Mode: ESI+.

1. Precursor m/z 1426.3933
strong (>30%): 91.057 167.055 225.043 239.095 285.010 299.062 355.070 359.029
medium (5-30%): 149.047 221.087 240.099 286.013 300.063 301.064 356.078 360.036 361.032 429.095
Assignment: Likely siloxane background ion. (p = 0.95). Observed at 6.4 min.

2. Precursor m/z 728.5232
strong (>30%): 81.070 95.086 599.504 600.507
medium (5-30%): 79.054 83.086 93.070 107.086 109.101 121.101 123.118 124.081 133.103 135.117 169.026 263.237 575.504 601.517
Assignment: Likely CCCCCC=CCC=CCCCCCCCC(=O)OCC(COP(=O)(O)OC)OC(=O)CCCCCCCC=CCC=CCCCCC or a close isomer (C40H71O8P, [M+NH4]+). (p = 0.71). Observed at 6.4 min.
Assigned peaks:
79.054: C6H7+
81.070: C6H9+
83.086: C6H11+
93.070: C7H9+
95.086: C7H11+
107.086: C8H11+
109.101: C8H13+
121.101: C9H13+
135.117: C10H15+
169.026: C4H10O5P+
263.237: C18H31O+
575.504: C37H67O4+
599.504: C39H67O4+
601.517: C39H69O4+
Chance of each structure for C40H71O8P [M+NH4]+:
CCCCCC=CCC=CCCCCCCCC(=O)OCC(COP(=O)(O)OC)OC(=O)CCCCCCCC=CCC=CCCCCC 0.71
CCC=CCC=CCC=CCCCCCCCCCC(=O)OC(COC(=O)CCCCCCCC=CCCCCCC)COP(=O)(O)OC 0.03
none of these 0.26

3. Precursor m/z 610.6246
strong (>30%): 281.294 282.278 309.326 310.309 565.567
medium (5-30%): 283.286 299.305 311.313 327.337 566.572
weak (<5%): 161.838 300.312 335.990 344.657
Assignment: Neutral losses: C2H7N to 565.567. Ranked ion formulas (unconfirmed): C38H80N3O2+ (83% of fragment height). The first would be C38H79N3O2 as [M+H]+. Assuming C38H80N3O2+: fragments: 565.567 C36H73N2O2+, 327.337 C20H43N2O+, 310.309 C20H40NO+, 309.326 C20H41N2+, 299.305 C18H39N2O+, 282.278 C18H36NO+, 281.294 C18H37N2+. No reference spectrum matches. Observed at 6.4 min.

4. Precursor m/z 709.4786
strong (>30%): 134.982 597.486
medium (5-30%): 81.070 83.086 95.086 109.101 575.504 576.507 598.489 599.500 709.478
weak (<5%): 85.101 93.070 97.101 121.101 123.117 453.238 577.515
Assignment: Tentatively CCCCCC=CCC=CCCCCCCCCCC(=O)OC(COC(=O)CCCCCCCCCCCCC)COP(=O)(O)OC or a related isomer (C38H71O8P, [M+Na]+). Class: Glycerophospholipids. (p = 0.52). Observed at 6.4 min.
Assigned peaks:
81.070: C6H9+
83.086: C6H11+
85.101: C6H13+
95.086: C7H11+
109.101: C8H13+
134.982: CH5NaO4P+
599.500: C37H68NaO4+
709.478: C38H71NaO8P+ (precursor)
Chance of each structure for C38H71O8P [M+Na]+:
CCCCCC=CCC=CCCCCCCCC(=O)OC(COC(=O)CCCCCCCCCCCCCCC)COP(=O)(O)OC 0.21
CCCC=CCC=CCCCCCCCC(=O)OC(COC(=O)CCCCCCCCCCCCCCCCC)COP(=O)(O)OC 0.04
CCCCCC=CCC=CCCCCCCCCCC(=O)OC(COC(=O)CCCCCCCCCCCCC)COP(=O)(O)OC 0.03
CCCCCCC=CCC=CCCCCCCCC(=O)OC(COC(=O)CCCCCCCCCCCCCC)COP(=O)(O)OC 0.03
none of these 0.69

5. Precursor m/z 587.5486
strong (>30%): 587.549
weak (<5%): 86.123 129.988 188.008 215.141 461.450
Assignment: Ion formula probably C36H72N2NaO2+. Another ion of the same compound would help confirm this. Observed at 6.4 min.

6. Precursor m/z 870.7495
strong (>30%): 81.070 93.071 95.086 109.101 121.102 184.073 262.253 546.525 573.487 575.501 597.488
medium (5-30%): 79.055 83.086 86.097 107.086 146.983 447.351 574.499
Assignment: By mass alone: 121.102 C9H13+, 109.101 C8H13+, 107.086 C8H11+, 95.086 C7H11+, 93.071 C7H9+, 86.097 C5H12N+, 83.086 C6H11+, 81.070 C6H9+, 79.055 C6H7+. Formula: undetermined. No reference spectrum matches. Observed at 6.5 min.

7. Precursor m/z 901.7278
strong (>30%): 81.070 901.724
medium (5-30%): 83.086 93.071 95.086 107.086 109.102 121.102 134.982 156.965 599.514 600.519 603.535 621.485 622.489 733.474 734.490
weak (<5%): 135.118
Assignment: Ion formula probably C57H98NaO6+. Observed at 6.5 min.
Assigned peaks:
81.070: C6H9+
83.086: C6H11+
93.071: C7H9+
95.086: C7H11+
107.086: C8H11+
109.102: C8H13+
121.102: C9H13+
599.514: C41H68NaO+
901.724: C57H98NaO6+ (precursor)

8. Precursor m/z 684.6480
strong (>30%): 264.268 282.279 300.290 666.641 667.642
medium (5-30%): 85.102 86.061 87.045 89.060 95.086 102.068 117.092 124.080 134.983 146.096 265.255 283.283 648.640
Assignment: Ion C42H86NO5+, likely [M+H]+ of C42H85NO5; structure open. (p = 0.96). Observed at 6.5 min.
Assigned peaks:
85.102: C6H13+
86.061: C4H8NO+
87.045: C4H7O2+
95.086: C7H11+
117.092: C6H13O2+
146.096: C10H12N+
264.268: C18H34N+
282.279: C18H36NO+
300.290: C18H38NO2+
666.641: C42H84NO4+ loss of H2O

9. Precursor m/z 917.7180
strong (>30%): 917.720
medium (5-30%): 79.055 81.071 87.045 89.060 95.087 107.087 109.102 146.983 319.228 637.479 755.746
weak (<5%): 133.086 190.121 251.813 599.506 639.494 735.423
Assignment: By mass alone: 109.102 C8H13+, 107.087 C8H11+, 95.087 C7H11+, 89.060 C4H9O2+, 87.045 C4H7O2+, 81.071 C6H9+, 79.055 C6H7+. Possible markers: 89.060 (polyethylene glycol unit). Formula: undetermined. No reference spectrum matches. Observed at 6.5 min.

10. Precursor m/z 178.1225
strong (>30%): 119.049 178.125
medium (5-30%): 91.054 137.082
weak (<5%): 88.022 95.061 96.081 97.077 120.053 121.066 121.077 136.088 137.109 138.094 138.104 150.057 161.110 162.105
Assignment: Neutral losses: C3H9N to 119.049. By mass alone: 91.054 C7H7+. Possible markers: 91.054 (benzyl or tropylium). Ranked ion formulas (unconfirmed): C11H16NO+ (45% of fragment height). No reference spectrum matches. Observed at 6.5 min.

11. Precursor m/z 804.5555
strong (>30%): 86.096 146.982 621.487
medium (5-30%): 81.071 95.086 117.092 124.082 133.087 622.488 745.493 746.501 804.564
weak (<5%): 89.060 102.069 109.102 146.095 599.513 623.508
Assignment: A weak lead: PC O-36:5;O, C44H80NO8P, [M+Na]+. (p = 0.58). Observed at 6.5 min.
Assigned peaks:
81.071: C6H9+
86.096: C5H12N+
95.086: C7H11+
146.982: C2H5NaO4P+
623.508: C41H67O4+

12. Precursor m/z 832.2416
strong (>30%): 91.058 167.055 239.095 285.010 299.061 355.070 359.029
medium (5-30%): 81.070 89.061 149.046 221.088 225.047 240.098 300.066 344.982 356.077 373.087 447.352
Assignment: Likely siloxane background ion. (p = 0.95). Observed at 6.5 min.

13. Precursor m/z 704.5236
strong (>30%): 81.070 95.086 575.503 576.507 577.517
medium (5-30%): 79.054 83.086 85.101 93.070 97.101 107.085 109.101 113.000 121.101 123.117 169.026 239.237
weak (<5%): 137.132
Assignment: Ion C38H75NO8P+, likely [M+NH4]+ of C38H71O8P; structure open. (p = 0.97). Observed at 6.5 min.
Assigned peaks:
79.054: C6H7+
81.070: C6H9+
83.086: C6H11+
85.101: C6H13+
93.070: C7H9+
95.086: C7H11+
97.101: C7H13+
107.085: C8H11+
109.101: C8H13+
113.000: CH6O4P+
121.101: C9H13+
123.117: C9H15+
137.132: C10H17+
169.026: C4H10O5P+
239.237: C16H31O+
575.503: C37H67O4+
577.517: C37H69O4+
Chance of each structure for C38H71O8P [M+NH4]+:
CCCCCC=CCC=CCCCCCCCC(=O)OC(COC(=O)CCCCCCCCCCCCCCC)COP(=O)(O)OC 0.30
CCCCCC=CCC=CCCCCCCCC(=O)OCC(COP(=O)(O)OC)OC(=O)CCCCCCCCCCCCCCC (in silico) 0.04
none of these 0.66

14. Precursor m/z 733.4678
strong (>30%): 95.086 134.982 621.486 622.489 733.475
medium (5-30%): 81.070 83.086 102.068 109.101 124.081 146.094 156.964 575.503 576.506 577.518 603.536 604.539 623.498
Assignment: By mass alone: 109.101 C8H13+, 95.086 C7H11+, 83.086 C6H11+, 81.070 C6H9+. Formula: undetermined. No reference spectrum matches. Observed at 6.5 min.

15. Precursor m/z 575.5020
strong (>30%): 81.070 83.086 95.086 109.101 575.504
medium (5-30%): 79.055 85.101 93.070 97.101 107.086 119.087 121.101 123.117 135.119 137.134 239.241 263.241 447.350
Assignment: Ranked ion formulas (unconfirmed): C37H67O4+ (82% of fragment height). The first would be C37H66O4 as [M+H]+. Assuming C37H67O4+: fragment formulas: 447.350 C28H47O4+, 123.117 C9H15+, 121.101 C9H13+, 109.101 C8H13+, 107.086 C8H11+, 97.101 C7H13+, 95.086 C7H11+, 93.070 C7H9+, 85.101 C6H13+, 83.086 C6H11+, 81.070 C6H9+, 79.055 C6H7+. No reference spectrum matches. Observed at 6.5 min.

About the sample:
Organism: Zea mays with Bacillus subtilis
Acquired on: Q-Exactive
Preparation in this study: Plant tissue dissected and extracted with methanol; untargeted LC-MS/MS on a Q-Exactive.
Extract: methanol
Treatment: Bacillus subtilis inoculation
Material: corn plant tissue
Title: Corn-Bacillus Interaction V
Repository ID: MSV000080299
